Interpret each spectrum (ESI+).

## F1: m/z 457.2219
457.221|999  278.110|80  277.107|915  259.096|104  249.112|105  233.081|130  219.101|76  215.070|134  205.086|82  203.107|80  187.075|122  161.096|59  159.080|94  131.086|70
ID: Ion formula C26H33O7+; adduct and structure open. A better scan would help confirm this. tR 251 s.
Peak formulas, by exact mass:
m/z 457.221 C26H33O7+ precursor
m/z 277.107 C15H17O5+ loss of C11H16O2
m/z 259.096 C15H15O4+ loss of C11H18O3
m/z 249.112 C14H17O4+
m/z 233.081 C13H13O4+
m/z 219.101 C13H15O3+
m/z 215.070 C13H11O3+
m/z 205.086 C12H13O3+
m/z 203.107 C13H15O2+
m/z 187.075 C12H11O2+
m/z 161.096 C11H13O+
m/z 159.080 C11H11O+
m/z 131.086 C10H11+

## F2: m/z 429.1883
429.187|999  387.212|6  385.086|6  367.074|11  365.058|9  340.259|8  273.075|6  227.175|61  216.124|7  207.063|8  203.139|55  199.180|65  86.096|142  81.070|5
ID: Low-mass fragments fit 86.096 C5H12N+. Possible markers: 86.096 (leucine or isoleucine immonium). No confident formula. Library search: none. tR 253 s.

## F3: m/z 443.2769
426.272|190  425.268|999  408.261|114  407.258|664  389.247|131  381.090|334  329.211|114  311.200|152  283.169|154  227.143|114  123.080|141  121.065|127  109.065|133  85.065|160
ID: C27H39O5+; most likely C27H38O5 as [M+H]+. No structure assigned. tR 253 s.
Peak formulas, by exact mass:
m/z 425.268 C27H37O4+ loss of H2O
m/z 407.258 C27H35O3+ loss of 2 H2O
m/z 389.247 C27H33O2+ loss of 3 H2O
m/z 329.211 C21H29O3+ loss of C6H10O2
m/z 311.200 C21H27O2+ loss of C6H12O3
m/z 283.169 C19H23O2+ loss of C8H16O3
m/z 227.143 C16H19O+
m/z 123.080 C8H11O+
m/z 121.065 C8H9O+
m/z 109.065 C7H9O+
m/z 85.065 C5H9O+

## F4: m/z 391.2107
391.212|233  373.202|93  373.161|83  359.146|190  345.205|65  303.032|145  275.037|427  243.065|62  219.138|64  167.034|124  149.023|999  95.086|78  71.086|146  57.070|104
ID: C22H31O6+; most likely C22H30O6 as [M+H]+. No structure assigned. tR 254 s.
Peak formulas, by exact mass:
m/z 391.212 C22H31O6+ precursor
m/z 373.202 C22H29O5+ loss of H2O
m/z 345.205 C21H29O4+ loss of CH2O2
m/z 219.138 C14H19O2+ loss of C8H12O4
m/z 167.034 C8H7O4+
m/z 149.023 C8H5O3+
m/z 95.086 C7H11+
m/z 71.086 C5H11+
m/z 57.070 C4H9+

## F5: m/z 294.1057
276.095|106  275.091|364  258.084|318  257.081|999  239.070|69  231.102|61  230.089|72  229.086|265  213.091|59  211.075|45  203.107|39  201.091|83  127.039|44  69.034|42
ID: C15H17O6+; most likely C15H16O6 as [M+H]+. No structure assigned. What was isolated is the M+1 isotope of that ion. tR 254 s.

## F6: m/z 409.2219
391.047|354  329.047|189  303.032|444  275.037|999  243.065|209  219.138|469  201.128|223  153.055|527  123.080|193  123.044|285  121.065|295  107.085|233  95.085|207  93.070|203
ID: C22H33O7+; most likely C22H32O7 as [M+H]+. No structure assigned. tR 255 s.
Peak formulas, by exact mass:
m/z 219.138 C14H19O2+ loss of C8H14O5
m/z 201.128 C14H17O+
m/z 153.055 C8H9O3+
m/z 123.080 C8H11O+
m/z 123.044 C7H7O2+
m/z 121.065 C8H9O+
m/z 107.085 C8H11+
m/z 95.085 C7H11+
m/z 93.070 C7H9+

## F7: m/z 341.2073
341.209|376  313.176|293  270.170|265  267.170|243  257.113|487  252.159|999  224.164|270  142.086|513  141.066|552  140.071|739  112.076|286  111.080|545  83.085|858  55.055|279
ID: Ion formula probably C20H30NaO3+. May be an in-source fragment. tR 256 s.

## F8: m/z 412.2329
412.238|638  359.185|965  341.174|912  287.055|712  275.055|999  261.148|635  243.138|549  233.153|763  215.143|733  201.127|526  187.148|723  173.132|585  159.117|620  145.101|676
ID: C21H34NO7+; most likely C21H30O7 as [M+NH4]+. No structure assigned. tR 256 s.
Peak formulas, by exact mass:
m/z 359.185 C21H27O5+ loss of 2 H2O + NH3
m/z 341.174 C21H25O4+ loss of H9NO3
m/z 261.148 C16H21O3+ loss of C5H13NO4
m/z 233.153 C15H21O2+ loss of C6H13NO5
m/z 215.143 C15H19O+ loss of C6H15NO6
m/z 201.127 C14H17O+
m/z 187.148 C14H19+
m/z 173.132 C13H17+
m/z 159.117 C12H15+
m/z 145.101 C11H13+

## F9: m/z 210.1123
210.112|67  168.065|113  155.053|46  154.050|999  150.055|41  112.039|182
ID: C11H16NO3+; most likely C11H15NO3 as [M+H]+. No structure assigned. tR 256 s.
Peak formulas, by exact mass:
m/z 210.112 C11H16NO3+ precursor
m/z 168.065 C8H10NO3+ loss of C3H6
m/z 154.050 C7H8NO3+ loss of C4H8
m/z 150.055 C8H8NO2+ loss of C3H8O
m/z 112.039 C5H6NO2+ loss of C6H10O

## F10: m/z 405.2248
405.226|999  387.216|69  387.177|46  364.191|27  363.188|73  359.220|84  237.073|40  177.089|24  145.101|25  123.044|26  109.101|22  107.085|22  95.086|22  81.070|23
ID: Precursor loses CH2O2 to 359.220. Low-mass fragments fit 145.101 C11H13+, 123.044 C7H7O2+, 109.101 C8H13+, 107.085 C8H11+, 95.086 C7H11+, 81.070 C6H9+. No confident formula. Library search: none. tR 257 s.

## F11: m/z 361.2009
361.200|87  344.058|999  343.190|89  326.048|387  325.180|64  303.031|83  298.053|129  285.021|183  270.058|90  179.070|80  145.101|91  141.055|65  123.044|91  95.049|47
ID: Ion formula C21H29O5+; adduct and structure open. Some main peaks are unassigned, so the spectrum may be mixed. tR 257 s.

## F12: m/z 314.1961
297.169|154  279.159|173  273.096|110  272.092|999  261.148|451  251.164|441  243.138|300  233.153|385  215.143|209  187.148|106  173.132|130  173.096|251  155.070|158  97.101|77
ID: C16H28NO5+; most likely C16H24O5 as [M+NH4]+. No structure assigned. tR 257 s.
Peak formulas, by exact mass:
m/z 297.169 C16H25O5+ loss of NH3
m/z 279.159 C16H23O4+ loss of H2O + NH3
m/z 261.148 C16H21O3+ loss of 2 H2O + NH3
m/z 251.164 C15H23O3+ loss of CH5NO2
m/z 243.138 C16H19O2+ loss of H9NO3
m/z 233.153 C15H21O2+ loss of CH7NO3
m/z 215.143 C15H19O+ loss of CH9NO4
m/z 187.148 C14H19+ loss of C2H9NO5
m/z 173.132 C13H17+ loss of C3H11NO5
m/z 155.070 C8H11O3+ loss of C8H17NO2
m/z 97.101 C7H13+

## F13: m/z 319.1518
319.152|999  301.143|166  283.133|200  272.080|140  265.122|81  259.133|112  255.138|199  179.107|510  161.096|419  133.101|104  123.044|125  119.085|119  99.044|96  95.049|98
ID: Low-mass fragments fit 133.101 C10H13+, 123.044 C7H7O2+, 119.085 C9H11+, 99.044 C5H7O2+, 95.049 C6H7O+. No confident formula. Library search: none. tR 258 s.

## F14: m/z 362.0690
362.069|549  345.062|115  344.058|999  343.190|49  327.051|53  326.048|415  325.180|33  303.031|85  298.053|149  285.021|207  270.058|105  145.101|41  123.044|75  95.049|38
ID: C17H16NO6S+; most likely C17H15NO6S as [M+H]+. No structure assigned. tR 258 s.
Peak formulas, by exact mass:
m/z 362.069 C17H16NO6S+ precursor
m/z 344.058 C17H14NO5S+ loss of H2O
m/z 326.048 C17H12NO4S+ loss of 2 H2O
m/z 303.031 C15H11O5S+ loss of C2H5NO
m/z 298.053 C16H12NO3S+ loss of CH2O2 + H2O
m/z 285.021 C15H9O4S+ loss of C2H7NO2
m/z 270.058 C15H12NO2S+ loss of C2H4O4
m/z 145.101 C11H13+
m/z 123.044 C7H7O2+

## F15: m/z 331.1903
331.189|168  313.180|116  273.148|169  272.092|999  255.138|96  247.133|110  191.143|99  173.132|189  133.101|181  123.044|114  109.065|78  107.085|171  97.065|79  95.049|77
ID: Ion formula C20H27O4+; adduct and structure open. tR 259 s.
Peak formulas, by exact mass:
m/z 331.189 C20H27O4+ precursor
m/z 313.180 C20H25O3+ loss of H2O
m/z 273.148 C17H21O3+ loss of C3H6O
m/z 255.138 C17H19O2+ loss of C3H8O2
m/z 247.133 C15H19O3+ loss of C5H8O
m/z 191.143 C13H19O+ loss of C7H8O3
m/z 173.132 C13H17+ loss of C7H10O4
m/z 133.101 C10H13+ loss of C10H14O4
m/z 123.044 C7H7O2+
m/z 109.065 C7H9O+
m/z 107.085 C8H11+
m/z 97.065 C6H9O+
m/z 95.049 C6H7O+

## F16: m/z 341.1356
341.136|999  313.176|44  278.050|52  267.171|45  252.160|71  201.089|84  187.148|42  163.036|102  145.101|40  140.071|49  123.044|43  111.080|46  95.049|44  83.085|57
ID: C18H22NaO5+; most likely C18H22O5 as [M+Na]+. No structure assigned. tR 260 s.
Peak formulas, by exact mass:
m/z 341.136 C18H22NaO5+ precursor
m/z 201.089 C11H14NaO2+ loss of C7H8O3
m/z 187.148 C14H19+ loss of C4H3NaO5
m/z 163.036 C7H8NaO3+ loss of C11H14O2
m/z 145.101 C11H13+ loss of C7H9NaO5
m/z 123.044 C7H7O2+
m/z 111.080 C7H11O+
m/z 95.049 C6H7O+
m/z 83.085 C6H11+

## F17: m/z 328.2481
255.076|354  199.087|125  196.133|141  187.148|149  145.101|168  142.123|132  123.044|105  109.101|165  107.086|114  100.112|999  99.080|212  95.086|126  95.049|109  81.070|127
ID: Ion formula probably C18H34NO4+. tR 260 s.
Peak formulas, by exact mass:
m/z 196.133 C11H18NO2+ loss of C7H16O2
m/z 145.101 C11H13+ loss of C7H21NO4
m/z 123.044 C7H7O2+
m/z 109.101 C8H13+
m/z 107.086 C8H11+
m/z 99.080 C6H11O+
m/z 95.086 C7H11+
m/z 95.049 C6H7O+
m/z 81.070 C6H9+

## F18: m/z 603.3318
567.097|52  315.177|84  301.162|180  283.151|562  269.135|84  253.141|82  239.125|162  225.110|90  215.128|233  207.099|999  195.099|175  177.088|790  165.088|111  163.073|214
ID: No confident formula. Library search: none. tR 261 s.

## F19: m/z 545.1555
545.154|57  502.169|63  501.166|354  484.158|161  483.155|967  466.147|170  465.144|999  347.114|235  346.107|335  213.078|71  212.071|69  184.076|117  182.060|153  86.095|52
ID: Precursor loses CO2 to 501.166. Tentative formulas, best first: C30H29N2O4S2+ 0.15. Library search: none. tR 261 s.

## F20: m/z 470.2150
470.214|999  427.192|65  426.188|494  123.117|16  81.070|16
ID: C24H33NNaO7+; most likely C24H33NO7 as [M+Na]+. No structure assigned. tR 262 s.
Peak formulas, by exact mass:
m/z 470.214 C24H33NNaO7+ precursor
m/z 426.188 C22H29NNaO6+ loss of C2H4O

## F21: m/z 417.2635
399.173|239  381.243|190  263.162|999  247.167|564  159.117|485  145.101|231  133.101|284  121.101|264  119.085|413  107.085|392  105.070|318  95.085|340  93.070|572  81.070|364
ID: C25H37O5+; most likely C25H36O5 as [M+H]+. No structure assigned. tR 263 s.
Peak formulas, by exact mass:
m/z 381.243 C25H33O3+ loss of 2 H2O
m/z 159.117 C12H15+
m/z 145.101 C11H13+
m/z 133.101 C10H13+
m/z 119.085 C9H11+
m/z 107.085 C8H11+
m/z 105.070 C8H9+
m/z 95.085 C7H11+
m/z 93.070 C7H9+
m/z 81.070 C6H9+

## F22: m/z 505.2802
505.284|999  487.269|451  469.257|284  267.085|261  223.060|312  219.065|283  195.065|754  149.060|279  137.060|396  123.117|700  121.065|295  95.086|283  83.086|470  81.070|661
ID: Precursor loses H2O to 487.269. Tentative formulas, best first: C28H41O8+ 0.79. Assuming C28H41O8+: assigned ions: 487.269 C28H39O7+, 469.257 C28H37O6+, 223.060 C11H11O5+, 219.065 C12H11O4+, 195.065 C10H11O4+, 149.060 C9H9O2+, 137.060 C8H9O2+, 123.117 C9H15+, 121.065 C8H9O+, 95.086 C7H11+, 83.086 C6H11+, 81.070 C6H9+. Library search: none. tR 263 s.

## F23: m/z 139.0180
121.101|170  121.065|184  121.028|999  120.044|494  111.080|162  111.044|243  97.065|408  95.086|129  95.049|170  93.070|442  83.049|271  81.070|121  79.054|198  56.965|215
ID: Likely calcium adduct ion: CaC4H7N2O+. A better scan would help confirm this. tR 264 s.

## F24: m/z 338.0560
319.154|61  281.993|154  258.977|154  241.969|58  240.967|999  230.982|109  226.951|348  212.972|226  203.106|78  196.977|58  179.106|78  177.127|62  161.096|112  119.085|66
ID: Likely inorganic or metal-containing ion. A better scan would help confirm this. tR 265 s.

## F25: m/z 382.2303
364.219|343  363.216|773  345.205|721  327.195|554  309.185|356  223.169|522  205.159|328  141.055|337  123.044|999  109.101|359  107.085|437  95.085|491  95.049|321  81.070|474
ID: C21H33O6+; most likely C21H32O6 as [M+H]+. No structure assigned. What was isolated is the M+1 isotope of that ion. tR 265 s.

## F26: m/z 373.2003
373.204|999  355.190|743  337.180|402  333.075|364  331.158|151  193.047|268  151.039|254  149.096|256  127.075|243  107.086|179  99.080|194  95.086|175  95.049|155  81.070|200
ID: Precursor loses H2O to 355.190, 2 H2O to 337.180. Low-mass fragments fit 149.096 C10H13O+, 127.075 C7H11O2+, 107.086 C8H11+, 99.080 C6H11O+, 95.086 C7H11+, 95.049 C6H7O+, 81.070 C6H9+. No confident formula. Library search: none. tR 265 s.

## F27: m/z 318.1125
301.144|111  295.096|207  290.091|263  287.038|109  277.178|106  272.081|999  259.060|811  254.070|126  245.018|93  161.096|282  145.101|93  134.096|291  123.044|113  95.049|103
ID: Low-mass fragments fit 134.096 C9H12N+, 123.044 C7H7O2+, 95.049 C6H7O+. No confident formula. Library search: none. tR 267 s.

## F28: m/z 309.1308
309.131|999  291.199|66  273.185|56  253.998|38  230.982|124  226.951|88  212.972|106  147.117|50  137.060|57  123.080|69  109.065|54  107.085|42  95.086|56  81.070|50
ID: Ion formula probably C14H22NaO6+. A better scan would help confirm this. tR 268 s.
Peak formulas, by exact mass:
m/z 309.131 C14H22NaO6+ precursor
m/z 147.117 C11H15+ loss of C3H7NaO6
m/z 137.060 C8H9O2+ loss of C6H13NaO4
m/z 123.080 C8H11O+ loss of C6H11NaO5
m/z 109.065 C7H9O+
m/z 107.085 C8H11+
m/z 95.086 C7H11+
m/z 81.070 C6H9+

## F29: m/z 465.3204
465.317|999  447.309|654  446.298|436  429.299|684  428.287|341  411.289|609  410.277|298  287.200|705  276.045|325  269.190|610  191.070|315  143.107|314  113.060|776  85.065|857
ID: Precursor loses 2 H2O to 429.299, 3 H2O to 411.289. Tentative formulas, best first: C27H45O6+ 0.88. Assuming C27H45O6+: fragment formulas: 429.299 C27H41O4+, 411.289 C27H39O3+, 287.200 C19H27O2+, 191.070 C11H11O3+, 143.107 C8H15O2+, 113.060 C6H9O2+, 85.065 C5H9O+. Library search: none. tR 268 s.

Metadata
Sample origin: Alternaria
Acquired on: Q Exactive
Time: 3 weeks
Material: fungal culture extract
Extract: ethyl acetate
Method: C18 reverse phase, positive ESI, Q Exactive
Dataset: Chemical and Genetic Fungal Diversity
